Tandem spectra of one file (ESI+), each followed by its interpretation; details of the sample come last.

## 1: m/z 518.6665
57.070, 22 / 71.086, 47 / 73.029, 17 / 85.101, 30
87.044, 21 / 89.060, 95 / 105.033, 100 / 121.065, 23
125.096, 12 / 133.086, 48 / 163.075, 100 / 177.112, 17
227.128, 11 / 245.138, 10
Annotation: By mass alone: 133.086 C6H13O3+, 125.096 C8H13O+, 121.065 C8H9O+, 89.060 C4H9O2+, 87.044 C4H7O2+, 85.101 C6H13+, 73.029 C3H5O2+, 71.086 C5H11+, 57.070 C4H9+. No formula scored well. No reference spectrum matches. RT = 6.6 min

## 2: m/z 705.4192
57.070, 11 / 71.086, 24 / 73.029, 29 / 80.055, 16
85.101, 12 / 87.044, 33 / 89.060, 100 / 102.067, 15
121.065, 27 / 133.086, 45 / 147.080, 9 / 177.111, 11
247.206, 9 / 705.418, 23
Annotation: By mass alone: 147.080 C10H11O+, 133.086 C6H13O3+, 121.065 C8H9O+, 89.060 C4H9O2+, 87.044 C4H7O2+, 85.101 C6H13+, 73.029 C3H5O2+, 71.086 C5H11+, 57.070 C4H9+. Ranked ion formulas (unconfirmed): C39H61O11+ (score 0.28, explains 87%). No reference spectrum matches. RT = 6.6 min

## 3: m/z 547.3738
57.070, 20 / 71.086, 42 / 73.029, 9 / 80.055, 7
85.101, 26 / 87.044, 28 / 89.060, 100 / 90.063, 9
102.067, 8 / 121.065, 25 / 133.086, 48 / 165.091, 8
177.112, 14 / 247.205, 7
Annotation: By mass alone: 165.091 C10H13O2+, 133.086 C6H13O3+, 121.065 C8H9O+, 89.060 C4H9O2+, 87.044 C4H7O2+, 85.101 C6H13+, 73.029 C3H5O2+, 71.086 C5H11+, 57.070 C4H9+. No formula scored well. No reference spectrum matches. RT = 6.7 min

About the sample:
Source given for the study: environmental samples
Instrument: Q Exactive
Method: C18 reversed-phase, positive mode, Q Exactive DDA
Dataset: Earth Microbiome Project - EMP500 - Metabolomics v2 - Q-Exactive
